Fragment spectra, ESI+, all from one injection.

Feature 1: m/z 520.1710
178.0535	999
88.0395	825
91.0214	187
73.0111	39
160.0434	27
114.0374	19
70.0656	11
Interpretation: Low-mass fragments fit 88.0395 C3H6NO2+. Formula: undetermined. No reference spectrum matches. RT 41 s.

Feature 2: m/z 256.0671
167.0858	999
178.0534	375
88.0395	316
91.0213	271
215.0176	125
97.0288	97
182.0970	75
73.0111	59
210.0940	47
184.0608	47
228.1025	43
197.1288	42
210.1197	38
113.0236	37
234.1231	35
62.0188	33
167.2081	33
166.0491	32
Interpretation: Low-mass fragments fit 88.0395 C3H6NO2+. Formula: undetermined. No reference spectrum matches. RT 43 s.

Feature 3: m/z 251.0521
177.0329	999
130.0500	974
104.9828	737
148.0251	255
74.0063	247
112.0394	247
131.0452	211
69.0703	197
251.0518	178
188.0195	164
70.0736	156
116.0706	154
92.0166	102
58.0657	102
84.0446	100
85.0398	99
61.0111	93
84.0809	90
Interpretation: C8H15N2O3S2+; most likely C8H14N2O3S2 as [M+H]+. No structure assigned. Likely class: Carboxylic acids and derivatives. RT 92 s.
Possible structures for C8H14N2O3S2 [M+H]+ (probability): C=CCSSCC(N)C(=O)NCC(=O)O (in silico) 22%; other 78%
Fragment ions: 58.0657 C3H8N+; 61.0111 C2H5S+; 69.0703 C5H9+; 74.0063 C2H4NS+; 84.0446 C4H6NO+; 84.0809 C5H10N+; 85.0398 C3H5N2O+; 92.0166 C2H6NOS+; 104.9828 C3H5S2+; 112.0394 C5H6NO2+; 116.0706 C5H10NO2+; 130.0500 C5H8NO3+; 131.0452 C4H7N2O3+; 148.0251 C5H10NS2+; 177.0329 C5H9N2O3S+ (C3H6S lost); 188.0195 C7H10NOS2+ (CH5NO2 lost); 251.0518 C8H15N2O3S2+ precursor

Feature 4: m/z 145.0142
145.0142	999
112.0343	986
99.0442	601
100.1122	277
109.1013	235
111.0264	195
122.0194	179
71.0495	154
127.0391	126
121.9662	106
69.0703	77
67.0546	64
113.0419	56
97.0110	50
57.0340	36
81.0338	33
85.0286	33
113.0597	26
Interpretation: Tentative composition C6H9S2+. This spectrum alone may not be enough to confirm it. RT 265 s.

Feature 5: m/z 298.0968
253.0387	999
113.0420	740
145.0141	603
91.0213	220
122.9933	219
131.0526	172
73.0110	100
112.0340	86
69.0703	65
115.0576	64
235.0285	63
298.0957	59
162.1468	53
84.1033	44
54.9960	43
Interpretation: Mass differences fit C2H7N to 253.0387. Low-mass fragments fit 69.0703 C5H9+. Formula: undetermined. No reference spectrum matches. RT 281 s.

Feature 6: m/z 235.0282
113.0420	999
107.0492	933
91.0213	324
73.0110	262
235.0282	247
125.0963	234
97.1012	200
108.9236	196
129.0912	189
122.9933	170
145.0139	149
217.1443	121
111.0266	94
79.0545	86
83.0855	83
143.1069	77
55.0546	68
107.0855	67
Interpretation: Tentative composition C9H15OS3+. Another ion of the same compound would help confirm this. RT 282 s.
Fragment ions: 55.0546 C4H7+; 73.0110 C3H5S+; 79.0545 C6H7+; 83.0855 C6H11+; 91.0213 C3H7OS+; 97.1012 C7H13+; 107.0492 C7H7O+; 107.0855 C8H11+; 111.0266 C6H7S+; 113.0420 C6H9S+; 122.9933 C3H7OS2+; 125.0963 C8H13O+; 145.0139 C6H9S2+ (C3H6OS lost); 235.0282 C9H15OS3+ precursor

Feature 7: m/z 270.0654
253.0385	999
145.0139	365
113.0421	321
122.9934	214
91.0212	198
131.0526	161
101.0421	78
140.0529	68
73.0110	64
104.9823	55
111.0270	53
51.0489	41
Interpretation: Tentative composition C9H20NO2S3+. RT 283 s.
Fragment ions: 73.0110 C3H5S+; 91.0212 C3H7OS+; 101.0421 C5H9S+; 104.9823 C3H5S2+; 111.0270 C6H7S+; 113.0421 C6H9S+; 122.9934 C3H7OS2+; 131.0526 C6H11OS+; 140.0529 C7H10NS+; 145.0139 C6H9S2+; 253.0385 C9H17O2S3+ (NH3 lost)

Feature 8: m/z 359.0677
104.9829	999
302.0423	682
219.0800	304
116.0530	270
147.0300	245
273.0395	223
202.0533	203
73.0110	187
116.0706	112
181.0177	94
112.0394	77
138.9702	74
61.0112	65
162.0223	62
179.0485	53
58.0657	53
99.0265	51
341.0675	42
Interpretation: Low-mass fragments fit 116.0706 C5H10NO2+, 112.0394 C5H6NO2+, 58.0657 C3H8N+. Formula: undetermined. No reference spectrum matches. RT 401 s.

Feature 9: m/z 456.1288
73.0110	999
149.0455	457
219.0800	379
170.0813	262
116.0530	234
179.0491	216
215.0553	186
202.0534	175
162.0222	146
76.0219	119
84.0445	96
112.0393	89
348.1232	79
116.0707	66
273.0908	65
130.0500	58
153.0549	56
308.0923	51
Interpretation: C16H30N3O6S3+; most likely C16H29N3O6S3 as [M+H]+. No structure assigned. Likely class: Carboxylic acids and derivatives. RT 404 s.
Possible structures for C16H29N3O6S3 [M+H]+ (probability): CCCSSC(CC)SCC(NC(=O)CCC(N)C(=O)O)C(=O)NCC(=O)O (in silico) 11%; other 89%
Fragment ions: 73.0110 C3H5S+; 76.0219 C2H6NS+; 84.0445 C4H6NO+; 112.0393 C5H6NO2+; 116.0530 C5H10NS+; 116.0707 C5H10NO2+; 130.0500 C5H8NO3+; 153.0549 C8H9O3+; 162.0222 C5H8NO3S+; 170.0813 C8H12NO3+; 202.0534 C8H12NO3S+; 273.0908 C11H17N2O4S+

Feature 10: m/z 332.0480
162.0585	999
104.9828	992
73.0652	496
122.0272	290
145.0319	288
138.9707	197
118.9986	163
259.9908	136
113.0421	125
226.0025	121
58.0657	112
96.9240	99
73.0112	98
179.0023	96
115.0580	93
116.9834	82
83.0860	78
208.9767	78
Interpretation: Low-mass fragments fit 83.0860 C6H11+, 73.0652 C4H9O+, 58.0657 C3H8N+. Formula: undetermined. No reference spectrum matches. RT 411 s.

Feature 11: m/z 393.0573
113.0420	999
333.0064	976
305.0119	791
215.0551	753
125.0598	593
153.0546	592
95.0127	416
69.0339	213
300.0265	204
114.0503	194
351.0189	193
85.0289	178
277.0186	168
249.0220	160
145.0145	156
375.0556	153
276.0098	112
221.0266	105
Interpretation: Low-mass fragments fit 153.0546 C8H9O3+, 125.0598 C7H9O2+, 95.0127 C5H3O2+, 85.0289 C4H5O2+, 69.0339 C4H5O+. Formula: undetermined. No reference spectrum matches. RT 451 s.

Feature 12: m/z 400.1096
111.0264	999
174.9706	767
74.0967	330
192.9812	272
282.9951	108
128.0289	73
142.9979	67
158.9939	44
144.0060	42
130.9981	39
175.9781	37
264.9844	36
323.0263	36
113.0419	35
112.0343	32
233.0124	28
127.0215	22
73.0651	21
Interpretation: Low-mass fragments fit 142.9979 C5H3O5+, 74.0967 C4H12N+. Formula: undetermined. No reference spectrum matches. RT 477 s.

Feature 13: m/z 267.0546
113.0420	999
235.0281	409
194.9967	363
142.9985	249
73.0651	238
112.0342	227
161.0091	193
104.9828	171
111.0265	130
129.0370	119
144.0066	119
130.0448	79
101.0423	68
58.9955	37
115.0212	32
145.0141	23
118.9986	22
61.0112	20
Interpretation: Mass differences fit CH4O to 235.0281. Candidate ion formulas, none certain: C10H11N4O3S+, score 0.70. If right, neutral C10H10N4O3S, [M+H]+. If C10H11N4O3S+: main product ions: 235.0281 C9H7N4O2S+, 129.0370 C6H9OS+, 113.0420 C6H9S+, 111.0265 C6H7S+. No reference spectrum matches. RT 485 s.

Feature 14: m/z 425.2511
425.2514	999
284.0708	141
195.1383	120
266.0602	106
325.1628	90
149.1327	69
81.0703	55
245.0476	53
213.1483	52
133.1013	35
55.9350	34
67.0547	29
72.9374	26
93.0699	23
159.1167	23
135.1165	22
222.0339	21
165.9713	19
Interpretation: Low-mass fragments fit 159.1167 C12H15+, 149.1327 C11H17+, 135.1165 C10H15+, 133.1013 C10H13+, 93.0699 C7H9+, 81.0703 C6H9+, 67.0547 C5H7+. Formula: undetermined. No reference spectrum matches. RT 489 s.

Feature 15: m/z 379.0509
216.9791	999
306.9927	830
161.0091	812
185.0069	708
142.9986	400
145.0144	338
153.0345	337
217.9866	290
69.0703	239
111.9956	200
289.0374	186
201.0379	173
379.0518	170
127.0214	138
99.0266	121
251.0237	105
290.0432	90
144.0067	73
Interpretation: Low-mass fragments fit 69.0703 C5H9+. Formula: undetermined. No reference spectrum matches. RT 495 s.

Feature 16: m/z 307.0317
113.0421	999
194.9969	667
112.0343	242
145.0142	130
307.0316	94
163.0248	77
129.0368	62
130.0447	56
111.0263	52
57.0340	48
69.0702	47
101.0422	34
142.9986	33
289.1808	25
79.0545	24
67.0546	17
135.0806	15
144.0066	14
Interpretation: Candidate ion formulas, none certain: C12H11N4O2S2+, score 0.32. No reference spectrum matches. RT 501 s.

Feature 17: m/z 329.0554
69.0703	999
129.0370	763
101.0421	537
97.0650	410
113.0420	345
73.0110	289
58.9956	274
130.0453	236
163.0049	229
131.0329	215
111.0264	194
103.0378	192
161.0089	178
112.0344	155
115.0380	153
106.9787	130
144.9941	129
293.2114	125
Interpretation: Candidate ion formulas, none certain: C11H13N4O6S+, score 0.67. If right, neutral C11H12N4O6S, [M+H]+. If C11H13N4O6S+: peaks explained: 129.0370 C6H9OS+, 113.0420 C6H9S+, 111.0264 C6H7S+, 101.0421 C5H9S+, 97.0650 C6H9O+, 73.0110 C3H5S+, 69.0703 C5H9+, 58.9956 C2H3S+. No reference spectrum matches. RT 511 s.

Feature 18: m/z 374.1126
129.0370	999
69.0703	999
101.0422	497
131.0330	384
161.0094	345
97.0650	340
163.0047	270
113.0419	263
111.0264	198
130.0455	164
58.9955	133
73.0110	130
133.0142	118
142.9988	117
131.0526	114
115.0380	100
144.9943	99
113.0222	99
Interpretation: Low-mass fragments fit 97.0650 C6H9O+, 69.0703 C5H9+. Formula: undetermined. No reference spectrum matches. RT 512 s.

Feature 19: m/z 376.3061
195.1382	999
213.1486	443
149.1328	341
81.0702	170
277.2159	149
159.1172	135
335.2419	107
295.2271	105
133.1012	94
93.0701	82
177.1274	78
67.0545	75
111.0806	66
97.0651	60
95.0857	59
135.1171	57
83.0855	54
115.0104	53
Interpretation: Tentative composition C20H42NO5+. RT 520 s.
Possible structures for C20H38O5 [M+NH4]+ (probability): 11,13-dimethoxy-12-hydroxy-9-octadecenoic acid, CCCCCC(OC)C(O)C(C=CCCCCCCCC(=O)O)OC 6%; 9,12-dimethoxy-13-hydroxy-10-octadecenoic acid, CCCCCC(O)C(C=CC(CCCCCCCC(=O)O)OC)OC 4%; other 90%
Fragment ions: 67.0545 C5H7+; 81.0702 C6H9+; 83.0855 C6H11+; 93.0701 C7H9+; 95.0857 C7H11+; 97.0651 C6H9O+; 111.0806 C7H11O+; 133.1012 C10H13+; 135.1171 C10H15+; 149.1328 C11H17+; 159.1172 C12H15+; 177.1274 C12H17O+; 195.1382 C12H19O2+; 277.2159 C18H29O2+ (C2H13NO3 lost); 295.2271 C18H31O3+ (C2H11NO2 lost)

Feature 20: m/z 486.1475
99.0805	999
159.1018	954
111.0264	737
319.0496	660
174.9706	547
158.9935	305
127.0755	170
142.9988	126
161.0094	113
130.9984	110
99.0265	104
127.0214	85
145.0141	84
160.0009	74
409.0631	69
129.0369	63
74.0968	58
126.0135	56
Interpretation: Low-mass fragments fit 159.1018 C8H15O3+, 127.0755 C7H11O2+, 99.0805 C6H11O+, 74.0968 C4H12N+. Formula: undetermined. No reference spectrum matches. RT 525 s.

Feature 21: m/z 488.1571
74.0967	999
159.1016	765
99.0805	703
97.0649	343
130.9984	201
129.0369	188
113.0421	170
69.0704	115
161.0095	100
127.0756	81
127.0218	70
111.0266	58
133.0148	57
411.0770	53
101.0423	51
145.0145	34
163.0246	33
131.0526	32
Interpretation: Low-mass fragments fit 159.1016 C8H15O3+, 127.0756 C7H11O2+, 99.0805 C6H11O+, 97.0649 C6H9O+, 74.0967 C4H12N+, 69.0704 C5H9+. Formula: undetermined. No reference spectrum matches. RT 539 s.

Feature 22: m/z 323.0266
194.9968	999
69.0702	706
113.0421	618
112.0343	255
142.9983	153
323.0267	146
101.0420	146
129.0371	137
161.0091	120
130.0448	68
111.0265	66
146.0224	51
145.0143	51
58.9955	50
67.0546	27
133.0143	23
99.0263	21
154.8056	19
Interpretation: Low-mass fragments fit 69.0702 C5H9+. Candidate ion formulas, none certain: C12H11N4O3S2+, score 0.44. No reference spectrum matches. RT 540 s.

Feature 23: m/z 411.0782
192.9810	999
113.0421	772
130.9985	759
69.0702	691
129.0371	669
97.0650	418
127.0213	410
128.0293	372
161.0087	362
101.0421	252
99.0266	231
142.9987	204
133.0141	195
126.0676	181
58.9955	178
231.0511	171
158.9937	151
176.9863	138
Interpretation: Low-mass fragments fit 97.0650 C6H9O+, 69.0702 C5H9+. Formula: undetermined. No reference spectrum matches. RT 544 s.

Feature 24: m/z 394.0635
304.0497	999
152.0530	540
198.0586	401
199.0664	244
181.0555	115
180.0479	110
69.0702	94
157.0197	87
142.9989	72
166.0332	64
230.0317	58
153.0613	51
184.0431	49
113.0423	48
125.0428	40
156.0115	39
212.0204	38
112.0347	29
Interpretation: Low-mass fragments fit 69.0702 C5H9+. Formula: undetermined. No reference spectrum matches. RT 545 s.

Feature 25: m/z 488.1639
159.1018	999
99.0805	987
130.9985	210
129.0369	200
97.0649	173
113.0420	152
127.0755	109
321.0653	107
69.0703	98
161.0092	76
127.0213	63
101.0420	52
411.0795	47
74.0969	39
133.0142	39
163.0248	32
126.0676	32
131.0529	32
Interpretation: Low-mass fragments fit 159.1018 C8H15O3+, 127.0755 C7H11O2+, 99.0805 C6H11O+, 97.0649 C6H9O+, 69.0703 C5H9+. Formula: undetermined. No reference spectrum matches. RT 553 s.

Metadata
Instrument: Q Exactive
Extract: methanol-water 4:1
Material: Onions
Method: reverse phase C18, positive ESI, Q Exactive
Project: Burger ingredients common human diet
Accession: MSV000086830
